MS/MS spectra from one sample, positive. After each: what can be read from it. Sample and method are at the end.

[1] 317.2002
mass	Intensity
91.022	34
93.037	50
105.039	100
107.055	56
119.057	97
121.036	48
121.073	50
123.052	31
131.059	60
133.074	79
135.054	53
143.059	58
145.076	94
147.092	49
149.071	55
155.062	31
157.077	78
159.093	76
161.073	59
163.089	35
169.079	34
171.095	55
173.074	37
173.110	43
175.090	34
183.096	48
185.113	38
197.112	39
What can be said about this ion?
Formula: undetermined. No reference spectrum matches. Retention 182 s.

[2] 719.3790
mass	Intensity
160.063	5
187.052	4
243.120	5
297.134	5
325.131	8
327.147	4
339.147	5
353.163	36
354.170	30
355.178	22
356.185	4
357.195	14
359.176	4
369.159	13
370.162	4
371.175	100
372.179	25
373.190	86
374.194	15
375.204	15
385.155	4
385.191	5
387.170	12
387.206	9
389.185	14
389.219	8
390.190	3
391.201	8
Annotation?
Formula candidates: C34H59N2O12S+ (score 0.19, explains 100%). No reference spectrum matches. Retention 180 s.

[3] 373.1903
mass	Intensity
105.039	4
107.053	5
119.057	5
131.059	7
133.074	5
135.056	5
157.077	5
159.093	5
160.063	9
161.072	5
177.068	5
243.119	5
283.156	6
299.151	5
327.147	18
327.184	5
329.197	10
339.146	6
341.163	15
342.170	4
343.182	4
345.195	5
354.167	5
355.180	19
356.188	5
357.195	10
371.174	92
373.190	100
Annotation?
Losses from the precursor: H2O to 355.180, CH4O to 341.163, C2H6O to 327.147. Formula: undetermined. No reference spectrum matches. Retention 181 s.

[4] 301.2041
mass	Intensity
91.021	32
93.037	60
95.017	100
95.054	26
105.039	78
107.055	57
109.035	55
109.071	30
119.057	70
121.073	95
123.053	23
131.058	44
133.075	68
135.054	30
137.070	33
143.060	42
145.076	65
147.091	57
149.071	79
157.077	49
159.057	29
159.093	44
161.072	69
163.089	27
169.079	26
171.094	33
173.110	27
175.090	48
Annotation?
Formula: undetermined. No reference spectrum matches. Retention 178 s.

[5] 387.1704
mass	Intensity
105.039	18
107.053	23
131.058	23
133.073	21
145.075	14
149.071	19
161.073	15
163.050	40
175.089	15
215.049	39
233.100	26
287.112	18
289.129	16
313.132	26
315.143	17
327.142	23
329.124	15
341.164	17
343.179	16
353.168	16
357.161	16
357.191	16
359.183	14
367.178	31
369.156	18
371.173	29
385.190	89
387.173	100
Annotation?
Losses from the precursor: CO2 to 343.179, CH2O2 to 341.164. Formula: undetermined. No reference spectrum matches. Retention 182 s.

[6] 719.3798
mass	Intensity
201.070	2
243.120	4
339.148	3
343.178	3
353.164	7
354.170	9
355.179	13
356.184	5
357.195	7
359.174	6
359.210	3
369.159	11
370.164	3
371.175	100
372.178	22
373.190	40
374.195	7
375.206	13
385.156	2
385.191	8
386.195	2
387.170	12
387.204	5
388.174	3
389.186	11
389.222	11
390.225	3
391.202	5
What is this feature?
Formula candidates: C34H59N2O12S+ (score 0.27, explains 100%). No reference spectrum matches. Retention 174 s.

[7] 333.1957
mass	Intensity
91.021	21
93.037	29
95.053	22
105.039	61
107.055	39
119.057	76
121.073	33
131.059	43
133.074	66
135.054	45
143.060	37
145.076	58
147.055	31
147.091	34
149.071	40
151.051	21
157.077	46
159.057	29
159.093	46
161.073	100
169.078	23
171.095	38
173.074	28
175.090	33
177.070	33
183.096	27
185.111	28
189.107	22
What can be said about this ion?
Formula: undetermined. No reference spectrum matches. Retention 176 s.

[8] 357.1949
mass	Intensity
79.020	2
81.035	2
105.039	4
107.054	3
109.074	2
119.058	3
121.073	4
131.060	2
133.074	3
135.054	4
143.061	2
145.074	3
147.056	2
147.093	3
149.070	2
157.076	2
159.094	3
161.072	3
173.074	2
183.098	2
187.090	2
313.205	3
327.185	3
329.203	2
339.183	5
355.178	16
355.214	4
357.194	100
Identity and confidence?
Losses from the precursor: H2O to 339.183, CO2 to 313.205. Formula candidates: C17H30N2O4P+ (score 0.39, explains 48%). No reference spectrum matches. Retention 180 s.

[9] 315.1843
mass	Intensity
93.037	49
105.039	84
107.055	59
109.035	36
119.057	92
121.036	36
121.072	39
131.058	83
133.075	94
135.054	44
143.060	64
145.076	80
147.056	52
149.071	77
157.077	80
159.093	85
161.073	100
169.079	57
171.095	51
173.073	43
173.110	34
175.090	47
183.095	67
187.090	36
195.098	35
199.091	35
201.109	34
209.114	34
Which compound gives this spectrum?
Formula: undetermined. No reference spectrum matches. Retention 175 s.

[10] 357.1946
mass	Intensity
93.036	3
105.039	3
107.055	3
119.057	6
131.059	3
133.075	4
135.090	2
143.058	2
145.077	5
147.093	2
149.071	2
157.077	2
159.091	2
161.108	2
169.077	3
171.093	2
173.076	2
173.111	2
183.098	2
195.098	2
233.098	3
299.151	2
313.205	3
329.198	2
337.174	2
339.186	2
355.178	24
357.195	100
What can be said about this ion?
Losses from the precursor: CO2 to 313.205. Formula candidates: C17H30N2O4P+ (score 0.59, explains 36%). The first would be C17H29N2O4P as [M+H]+. Assuming C17H30N2O4P+: assigned ions: 161.108 C10H13N2+, 149.071 C8H9N2O+. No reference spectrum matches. Retention 181 s.

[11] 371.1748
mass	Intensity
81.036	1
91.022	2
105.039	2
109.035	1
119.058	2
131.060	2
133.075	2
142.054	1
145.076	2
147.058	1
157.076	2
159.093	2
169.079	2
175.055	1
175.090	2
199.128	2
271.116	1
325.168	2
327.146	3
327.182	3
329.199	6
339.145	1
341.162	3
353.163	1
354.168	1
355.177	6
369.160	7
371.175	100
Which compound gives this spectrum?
Losses from the precursor: H2O to 353.163, CH2O2 to 325.168. Formula: undetermined. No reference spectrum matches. Retention 183 s.

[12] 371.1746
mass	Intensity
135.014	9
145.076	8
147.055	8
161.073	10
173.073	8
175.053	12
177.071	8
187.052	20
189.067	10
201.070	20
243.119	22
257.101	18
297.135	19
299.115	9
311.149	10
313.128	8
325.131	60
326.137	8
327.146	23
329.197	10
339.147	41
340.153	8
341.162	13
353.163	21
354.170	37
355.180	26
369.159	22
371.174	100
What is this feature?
Losses from the precursor: H2O to 353.163, CH4O to 339.147. Formula: undetermined. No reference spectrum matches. Retention 178 s.

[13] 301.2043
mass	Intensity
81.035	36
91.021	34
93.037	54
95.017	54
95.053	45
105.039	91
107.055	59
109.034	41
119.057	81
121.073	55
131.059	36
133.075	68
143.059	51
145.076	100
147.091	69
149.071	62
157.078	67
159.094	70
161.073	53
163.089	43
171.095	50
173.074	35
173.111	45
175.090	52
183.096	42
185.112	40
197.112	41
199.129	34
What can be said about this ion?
Formula: undetermined. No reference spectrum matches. Retention 180 s.

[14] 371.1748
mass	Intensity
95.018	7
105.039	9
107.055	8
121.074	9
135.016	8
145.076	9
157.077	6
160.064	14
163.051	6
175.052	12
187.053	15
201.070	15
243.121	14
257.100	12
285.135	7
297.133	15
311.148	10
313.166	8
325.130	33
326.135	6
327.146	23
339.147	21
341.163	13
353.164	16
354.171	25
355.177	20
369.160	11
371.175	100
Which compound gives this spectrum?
Losses from the precursor: H2O to 353.164, CH2O to 341.163. Formula: undetermined. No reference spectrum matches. Retention 179 s.

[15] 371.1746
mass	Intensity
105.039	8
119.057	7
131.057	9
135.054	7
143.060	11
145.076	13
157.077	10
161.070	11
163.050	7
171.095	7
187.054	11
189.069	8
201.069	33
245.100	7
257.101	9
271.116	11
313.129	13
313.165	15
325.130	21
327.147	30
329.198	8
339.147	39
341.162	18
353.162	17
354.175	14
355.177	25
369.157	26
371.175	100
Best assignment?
Losses from the precursor: CH4O to 339.147. Formula: undetermined. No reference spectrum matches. Retention 177 s.

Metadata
Organism or sample type: Sarcophyton glaucum
Mass spectrometer: maXis
Run details: latitude and longitude as deposited: 7.27 N, 134.53 E; genotype: clade D; extract: dichloromethane-methanol (1:1); method: C18 reverse phase, ESI positive, maXis; material: soft coral tissue, dried
Dataset: Sarcophyton coral samples from Palau
